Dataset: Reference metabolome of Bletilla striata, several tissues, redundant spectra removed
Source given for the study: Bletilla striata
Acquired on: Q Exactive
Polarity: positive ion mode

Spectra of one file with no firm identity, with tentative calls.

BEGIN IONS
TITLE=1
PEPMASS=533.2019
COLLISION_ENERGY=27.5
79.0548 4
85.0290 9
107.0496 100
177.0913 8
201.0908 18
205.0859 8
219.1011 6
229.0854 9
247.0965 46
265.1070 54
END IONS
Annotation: Tentative composition C27H33O11+. Confidence 0.83.
Peak assignments: 79.0548 C6H7+; 85.0290 C4H5O2+; 107.0496 C7H7O+; 177.0913 C11H13O2+; 201.0908 C13H13O2+; 205.0859 C12H13O3+; 247.0965 C14H15O4+; 265.1070 C14H17O5+

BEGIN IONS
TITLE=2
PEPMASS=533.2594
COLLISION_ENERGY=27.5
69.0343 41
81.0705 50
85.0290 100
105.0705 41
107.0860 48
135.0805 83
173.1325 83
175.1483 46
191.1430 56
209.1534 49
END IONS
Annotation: Precursor loses C12H20O10 to 209.1534. Low-mass fragments fit 173.1325 C13H17+, 135.0805 C9H11O+, 107.0860 C8H11+, 105.0705 C8H9+, 85.0290 C4H5O2+, 81.0705 C6H9+.

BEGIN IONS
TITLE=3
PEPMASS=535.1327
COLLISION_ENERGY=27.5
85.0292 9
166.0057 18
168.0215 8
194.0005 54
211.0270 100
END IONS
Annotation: Precursor loses C12H20O10 to 211.0270. Low-mass fragments fit 85.0292 C4H5O2+.

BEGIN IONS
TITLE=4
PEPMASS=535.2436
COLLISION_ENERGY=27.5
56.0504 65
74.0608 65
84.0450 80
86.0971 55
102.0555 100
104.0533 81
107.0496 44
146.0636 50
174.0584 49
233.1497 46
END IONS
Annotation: Tentative composition C22H39N4O9S+. Class: Carboxylic acids and derivatives. Confidence 0.59.
Peak assignments: 56.0504 C3H6N+; 74.0608 C3H8NO+; 84.0450 C4H6NO+; 86.0971 C5H12N+; 102.0555 C4H8NO2+; 104.0533 C4H10NS+; 107.0496 C7H7O+; 146.0636 C6H12NOS+; 174.0584 C7H12NO2S+; 233.1497 C10H21N2O4+

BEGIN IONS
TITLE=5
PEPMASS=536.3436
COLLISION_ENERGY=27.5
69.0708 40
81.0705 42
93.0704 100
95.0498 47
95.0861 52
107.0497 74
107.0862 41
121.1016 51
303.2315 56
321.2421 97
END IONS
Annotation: Tentative composition C26H50NO10+. Confidence 0.85.
Peak assignments: 69.0708 C5H9+; 81.0705 C6H9+; 93.0704 C7H9+; 95.0498 C6H7O+; 95.0861 C7H11+; 107.0497 C7H7O+; 107.0862 C8H11+; 121.1016 C9H13+

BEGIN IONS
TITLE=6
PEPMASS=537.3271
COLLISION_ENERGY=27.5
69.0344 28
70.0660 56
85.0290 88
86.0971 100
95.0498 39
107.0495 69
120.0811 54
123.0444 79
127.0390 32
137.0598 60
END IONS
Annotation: Low-mass fragments fit 127.0390 C6H7O3+, 123.0444 C7H7O2+, 120.0811 C8H10N+, 107.0495 C7H7O+, 95.0498 C6H7O+, 86.0971 C5H12N+, 85.0290 C4H5O2+. Often a marker: 120.0811 (phenylalanine immonium), 86.0971 (leucine or isoleucine immonium); isomers are possible.

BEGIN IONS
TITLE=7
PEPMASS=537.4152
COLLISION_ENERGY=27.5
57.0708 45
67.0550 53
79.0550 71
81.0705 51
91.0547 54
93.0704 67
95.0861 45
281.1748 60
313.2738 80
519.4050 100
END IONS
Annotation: Tentative composition C32H57O6+. Confidence 0.78.
Peak assignments: 57.0708 C4H9+; 67.0550 C5H7+; 79.0550 C6H7+; 81.0705 C6H9+; 91.0547 C7H7+; 93.0704 C7H9+; 95.0861 C7H11+; 281.1748 C16H25O4+; 313.2738 C19H37O3+; 519.4050 C32H55O5+ (H2O lost)

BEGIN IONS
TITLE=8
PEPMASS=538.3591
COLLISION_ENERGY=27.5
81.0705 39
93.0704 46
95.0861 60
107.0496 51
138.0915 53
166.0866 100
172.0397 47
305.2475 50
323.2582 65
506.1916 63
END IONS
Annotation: Low-mass fragments fit 138.0915 C8H12NO+, 107.0496 C7H7O+, 95.0861 C7H11+, 93.0704 C7H9+, 81.0705 C6H9+.

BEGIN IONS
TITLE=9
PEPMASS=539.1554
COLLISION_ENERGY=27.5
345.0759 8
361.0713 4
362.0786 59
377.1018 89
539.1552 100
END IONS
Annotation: Tentative composition C28H27O11+.

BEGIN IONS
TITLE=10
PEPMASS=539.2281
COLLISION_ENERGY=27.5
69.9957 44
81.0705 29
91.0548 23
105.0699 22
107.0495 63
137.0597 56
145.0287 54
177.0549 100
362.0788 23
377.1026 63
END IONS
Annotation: Ranked ion formulas (unconfirmed): C30H35O9+, score 0.83. If C30H35O9+: peaks explained: 377.1026 C22H17O6+, 177.0549 C10H9O3+, 145.0287 C9H5O2+, 137.0597 C8H9O2+, 107.0495 C7H7O+, 105.0699 C8H9+, 91.0548 C7H7+, 81.0705 C6H9+.

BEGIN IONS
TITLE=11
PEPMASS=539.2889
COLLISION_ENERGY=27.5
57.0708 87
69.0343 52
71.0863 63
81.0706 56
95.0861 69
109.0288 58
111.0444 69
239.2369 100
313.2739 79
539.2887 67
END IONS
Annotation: Tentative composition C25H47O10S+. Confidence 0.51.
Peak assignments: 57.0708 C4H9+; 69.0343 C4H5O+; 71.0863 C5H11+; 81.0706 C6H9+; 95.0861 C7H11+; 109.0288 C6H5O2+; 111.0444 C6H7O2+; 239.2369 C16H31O+; 313.2739 C19H37O3+; 539.2887 precursor

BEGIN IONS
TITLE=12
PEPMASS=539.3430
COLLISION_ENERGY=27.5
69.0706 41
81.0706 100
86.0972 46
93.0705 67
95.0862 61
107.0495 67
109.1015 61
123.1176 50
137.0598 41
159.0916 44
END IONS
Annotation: Low-mass fragments fit 123.1176 C9H15+, 109.1015 C8H13+, 107.0495 C7H7O+, 95.0862 C7H11+, 93.0705 C7H9+, 86.0972 C5H12N+, 81.0706 C6H9+, 69.0706 C5H9+. Often a marker: 86.0972 (leucine or isoleucine immonium); isomers are possible.

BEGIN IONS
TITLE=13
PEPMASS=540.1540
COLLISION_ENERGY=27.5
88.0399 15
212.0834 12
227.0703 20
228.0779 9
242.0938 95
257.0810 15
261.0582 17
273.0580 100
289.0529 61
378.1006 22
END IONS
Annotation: Ranked ion formulas (unconfirmed): C24H30NO11S+, score 0.26. Low-mass fragments fit 88.0399 C3H6NO2+.

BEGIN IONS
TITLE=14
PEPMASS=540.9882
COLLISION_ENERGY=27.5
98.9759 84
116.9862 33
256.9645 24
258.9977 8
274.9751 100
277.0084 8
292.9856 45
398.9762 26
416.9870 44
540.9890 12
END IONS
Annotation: Reads as inorganic or metal-containing ion. Confidence 0.80.

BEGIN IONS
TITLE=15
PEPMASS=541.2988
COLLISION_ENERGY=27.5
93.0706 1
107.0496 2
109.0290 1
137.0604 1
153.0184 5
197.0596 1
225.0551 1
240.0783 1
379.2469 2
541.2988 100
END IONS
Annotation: Precursor loses C6H10O5 to 379.2469. Low-mass fragments fit 137.0604 C8H9O2+, 109.0290 C6H5O2+, 107.0496 C7H7O+, 93.0706 C7H9+.
